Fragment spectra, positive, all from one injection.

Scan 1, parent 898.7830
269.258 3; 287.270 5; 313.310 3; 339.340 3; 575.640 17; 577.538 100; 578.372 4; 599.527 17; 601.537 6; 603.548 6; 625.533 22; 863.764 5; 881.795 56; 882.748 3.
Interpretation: Ion formula C57H104NO6+; adduct and structure open. A better scan would help confirm this. Elutes at 1643 s.

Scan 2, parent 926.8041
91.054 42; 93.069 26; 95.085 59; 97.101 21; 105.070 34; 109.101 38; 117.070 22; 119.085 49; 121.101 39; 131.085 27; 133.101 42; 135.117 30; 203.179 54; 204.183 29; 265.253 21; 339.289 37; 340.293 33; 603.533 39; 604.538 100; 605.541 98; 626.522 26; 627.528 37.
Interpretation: Ion formula probably C59H106NO6+. What was isolated is the M+2 isotope of that ion. Elutes at 1651 s.

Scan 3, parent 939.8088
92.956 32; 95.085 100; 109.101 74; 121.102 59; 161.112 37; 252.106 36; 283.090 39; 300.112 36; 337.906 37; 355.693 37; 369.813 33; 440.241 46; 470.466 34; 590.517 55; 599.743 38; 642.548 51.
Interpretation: Ion formula probably C59H107N2O6+. Another ion of the same compound would help confirm this. Elutes at 1646 s.

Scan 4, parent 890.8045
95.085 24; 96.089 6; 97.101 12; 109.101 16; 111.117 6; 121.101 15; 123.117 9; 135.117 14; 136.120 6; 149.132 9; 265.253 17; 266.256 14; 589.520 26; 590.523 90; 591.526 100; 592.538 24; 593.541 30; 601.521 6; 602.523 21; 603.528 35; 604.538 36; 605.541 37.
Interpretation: Ion formula probably C56H106NO6+. What was isolated is the M+2 isotope of that ion. Elutes at 1665 s.

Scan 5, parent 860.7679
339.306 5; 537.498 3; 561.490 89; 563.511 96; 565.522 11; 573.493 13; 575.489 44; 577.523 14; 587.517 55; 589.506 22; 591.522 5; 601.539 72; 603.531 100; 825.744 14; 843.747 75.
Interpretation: Ion formula probably C54H102NO6+. A better scan would help confirm this. Elutes at 1646 s.

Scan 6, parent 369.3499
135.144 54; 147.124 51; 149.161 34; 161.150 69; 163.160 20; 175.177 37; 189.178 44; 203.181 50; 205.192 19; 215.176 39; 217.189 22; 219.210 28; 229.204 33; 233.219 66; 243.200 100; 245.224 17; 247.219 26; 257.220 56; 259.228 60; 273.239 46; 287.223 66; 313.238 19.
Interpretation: Ion formula C27H45+; adduct and structure open. A better scan would help confirm this. Much of the strong signal is not assigned to this ion. Elutes at 1661 s.

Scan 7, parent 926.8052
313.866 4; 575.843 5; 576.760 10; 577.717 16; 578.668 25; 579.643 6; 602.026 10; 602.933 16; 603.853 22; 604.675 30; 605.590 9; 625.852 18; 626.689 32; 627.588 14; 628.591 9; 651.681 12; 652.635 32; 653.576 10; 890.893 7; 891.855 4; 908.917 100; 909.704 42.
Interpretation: Ion formula probably C59H106NO6+. What was isolated is the M+2 isotope of that ion. Elutes at 1642 s.

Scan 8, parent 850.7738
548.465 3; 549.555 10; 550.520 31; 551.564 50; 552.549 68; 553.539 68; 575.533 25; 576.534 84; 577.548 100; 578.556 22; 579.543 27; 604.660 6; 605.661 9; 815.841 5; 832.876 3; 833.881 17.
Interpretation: Ion formula probably C53H102NO6+. What was isolated is the M+2 isotope of that ion. Elutes at 1659 s.

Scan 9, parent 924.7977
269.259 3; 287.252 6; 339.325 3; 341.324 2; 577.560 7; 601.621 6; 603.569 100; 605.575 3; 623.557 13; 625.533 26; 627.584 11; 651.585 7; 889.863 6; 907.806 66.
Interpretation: Ion formula probably C59H106NO6+. Elutes at 1650 s.

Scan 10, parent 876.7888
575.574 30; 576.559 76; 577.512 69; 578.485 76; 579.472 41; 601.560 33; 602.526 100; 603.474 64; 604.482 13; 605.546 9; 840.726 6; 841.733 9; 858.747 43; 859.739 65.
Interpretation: Ion formula probably C55H104NO6+. What was isolated is the M+2 isotope of that ion. Elutes at 1659 s.

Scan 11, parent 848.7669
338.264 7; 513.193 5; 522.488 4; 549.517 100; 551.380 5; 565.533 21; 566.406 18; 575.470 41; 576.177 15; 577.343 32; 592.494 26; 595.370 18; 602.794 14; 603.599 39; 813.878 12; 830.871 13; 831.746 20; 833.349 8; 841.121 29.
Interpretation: Ion formula probably C53H102NO6+. Elutes at 1647 s.

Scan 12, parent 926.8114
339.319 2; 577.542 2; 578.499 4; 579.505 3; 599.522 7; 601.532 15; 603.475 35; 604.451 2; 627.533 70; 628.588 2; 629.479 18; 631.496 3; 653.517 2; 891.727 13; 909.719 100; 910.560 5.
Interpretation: Ion formula C59H108NO6+; adduct and structure open. A better scan would help confirm this. Much of the strong signal is not assigned to this ion. Elutes at 1659 s.

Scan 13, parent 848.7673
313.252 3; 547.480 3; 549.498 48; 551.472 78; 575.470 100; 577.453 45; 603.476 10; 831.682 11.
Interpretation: Ion formula probably C53H102NO6+. Much of the strong signal is not assigned to this ion. Elutes at 1662 s.

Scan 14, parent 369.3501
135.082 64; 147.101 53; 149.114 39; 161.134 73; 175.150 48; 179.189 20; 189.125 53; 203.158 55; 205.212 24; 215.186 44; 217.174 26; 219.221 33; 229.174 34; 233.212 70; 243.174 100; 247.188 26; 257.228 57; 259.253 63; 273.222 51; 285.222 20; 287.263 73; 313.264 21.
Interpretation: Ion formula C27H45+; adduct and structure open. A better scan would help confirm this. Much of the strong signal is not assigned to this ion. Elutes at 1651 s.

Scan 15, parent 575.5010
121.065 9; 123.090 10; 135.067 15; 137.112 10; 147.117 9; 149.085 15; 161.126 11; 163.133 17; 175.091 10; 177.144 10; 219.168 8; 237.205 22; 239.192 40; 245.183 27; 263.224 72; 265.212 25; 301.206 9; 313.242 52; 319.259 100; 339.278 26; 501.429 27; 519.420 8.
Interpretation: Ion formula probably C37H67O4+. A better scan would help confirm this. Much of the strong signal is not assigned to this ion. Elutes at 1654 s.

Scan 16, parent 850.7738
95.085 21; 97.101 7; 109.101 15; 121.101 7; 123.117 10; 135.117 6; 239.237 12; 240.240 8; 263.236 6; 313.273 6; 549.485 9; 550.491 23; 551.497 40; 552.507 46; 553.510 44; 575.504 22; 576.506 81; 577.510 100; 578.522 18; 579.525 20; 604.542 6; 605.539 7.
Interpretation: Ion formula C53H102NO6+; adduct and structure open. What was isolated is the M+2 isotope of that ion. Elutes at 1659 s.

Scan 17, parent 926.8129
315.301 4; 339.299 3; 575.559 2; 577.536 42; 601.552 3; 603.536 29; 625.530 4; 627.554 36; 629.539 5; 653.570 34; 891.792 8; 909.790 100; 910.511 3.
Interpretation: Ion formula probably C59H108NO6+. Elutes at 1667 s.
Peak formulas, by exact mass: 603.536: C39H71O4+; 627.554: C38H75O6+; 653.570: C40H77O6+; 909.790: C59H105O6+ loss of NH3

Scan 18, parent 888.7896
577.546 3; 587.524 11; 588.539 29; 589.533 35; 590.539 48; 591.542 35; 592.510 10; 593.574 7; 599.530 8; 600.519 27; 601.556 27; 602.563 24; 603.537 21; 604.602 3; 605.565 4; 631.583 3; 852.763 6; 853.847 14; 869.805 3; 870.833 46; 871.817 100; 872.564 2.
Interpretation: Ion formula C56H104NO6+; adduct and structure open. What was isolated is the M+2 isotope of that ion. Elutes at 1644 s.

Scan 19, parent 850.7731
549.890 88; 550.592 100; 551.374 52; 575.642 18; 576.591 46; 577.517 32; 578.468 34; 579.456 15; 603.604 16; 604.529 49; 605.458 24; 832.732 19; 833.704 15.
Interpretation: Ion formula probably C53H102NO6+. What was isolated is the M+2 isotope of that ion. Elutes at 1648 s.

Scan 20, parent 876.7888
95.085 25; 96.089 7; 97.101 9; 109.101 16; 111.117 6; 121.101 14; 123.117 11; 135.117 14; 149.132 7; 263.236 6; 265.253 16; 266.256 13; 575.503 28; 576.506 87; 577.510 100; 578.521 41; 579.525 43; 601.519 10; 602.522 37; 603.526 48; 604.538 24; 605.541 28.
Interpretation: Ion formula C55H104NO6+; adduct and structure open. What was isolated is the M+2 isotope of that ion. Elutes at 1650 s.

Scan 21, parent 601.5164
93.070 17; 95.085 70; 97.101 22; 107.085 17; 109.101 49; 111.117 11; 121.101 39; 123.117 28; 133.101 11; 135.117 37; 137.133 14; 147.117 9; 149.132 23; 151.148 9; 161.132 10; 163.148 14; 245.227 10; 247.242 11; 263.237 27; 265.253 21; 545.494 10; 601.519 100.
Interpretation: Ion C39H69O4+, likely [M+H-H2O]+ of C39H70O5; structure open. Elutes at 1654 s.
Peak formulas, by exact mass: 93.070: C7H9+; 95.085: C7H11+; 97.101: C7H13+; 107.085: C8H11+; 109.101: C8H13+; 111.117: C8H15+; 121.101: C9H13+; 123.117: C9H15+; 133.101: C10H13+; 135.117: C10H15+; 137.133: C10H17+; 147.117: C11H15+; 149.132: C11H17+; 151.148: C11H19+; 161.132: C12H17+; 163.148: C12H19+; 245.227: C18H29+; 247.242: C18H31+; 263.237: C18H31O+; 265.253: C18H33O+; 545.494: C36H65O3+ loss of C3H4O; 601.519: C39H69O4+ (precursor)

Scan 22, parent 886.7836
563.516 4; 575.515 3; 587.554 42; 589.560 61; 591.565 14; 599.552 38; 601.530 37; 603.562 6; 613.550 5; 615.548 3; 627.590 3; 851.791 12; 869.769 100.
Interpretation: Ion formula probably C56H104NO6+. Elutes at 1646 s.

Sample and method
Source: Homo sapiens
Sample: extract: modified Folch chloroform/methanol; material: plasma; method: LC-MS positive mode, Orbitrap Velos, CSH column
Project: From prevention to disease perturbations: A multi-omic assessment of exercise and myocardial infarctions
